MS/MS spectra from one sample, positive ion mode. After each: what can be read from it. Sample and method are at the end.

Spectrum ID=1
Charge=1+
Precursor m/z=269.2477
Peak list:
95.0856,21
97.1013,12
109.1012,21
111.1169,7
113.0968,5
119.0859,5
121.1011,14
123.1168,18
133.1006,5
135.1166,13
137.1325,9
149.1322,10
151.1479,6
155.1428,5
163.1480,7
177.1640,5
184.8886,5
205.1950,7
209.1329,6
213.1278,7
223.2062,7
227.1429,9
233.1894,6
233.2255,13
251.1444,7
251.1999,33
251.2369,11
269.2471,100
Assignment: The ion is C17H33O2+. Observed at 98 s.
Fragment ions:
269.2471 C17H33O2+ precursor
251.2369 C17H31O+ (loss of H2O)
233.2255 C17H29+ (loss of 2 H2O)
223.2062 C15H27O+ (loss of C2H6O)
205.1950 C15H25+ (loss of C2H8O2)
155.1428 C10H19O+
151.1479 C11H19+
137.1325 C10H17+
135.1166 C10H15+
133.1006 C10H13+
123.1168 C9H15+
121.1011 C9H13+
119.0859 C9H11+
113.0968 C7H13O+
111.1169 C8H15+
109.1012 C8H13+
97.1013 C7H13+
95.0856 C7H11+

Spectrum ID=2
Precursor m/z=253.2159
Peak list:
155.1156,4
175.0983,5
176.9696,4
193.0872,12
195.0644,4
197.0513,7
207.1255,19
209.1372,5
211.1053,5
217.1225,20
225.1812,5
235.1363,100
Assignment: The ion is C16H29O2+. This scan alone may not settle the call. Some main peaks are unassigned, so the spectrum may be mixed. Observed at 106 s.

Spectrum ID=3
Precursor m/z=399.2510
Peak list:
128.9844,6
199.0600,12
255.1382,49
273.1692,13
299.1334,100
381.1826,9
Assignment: The ion is C18H40O7P+. This scan alone may not settle the call. Some main peaks are unassigned, so the spectrum may be mixed. Observed at 102 s.

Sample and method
Source: Homo sapiens
Mass spectrometer: LTQ Orbitrap Velos
This injection: strain: Calu-3; material: cultured lung cells, lipid extract; time: 0 h; treatment: pandemic H1N1 influenza virus (Cal04); method: lipidomics LC-MS/MS, positive mode, C18 column, LTQ Orbitrap Velos; extract: MPLEx chloroform/methanol, organic phase (lipids)
Title: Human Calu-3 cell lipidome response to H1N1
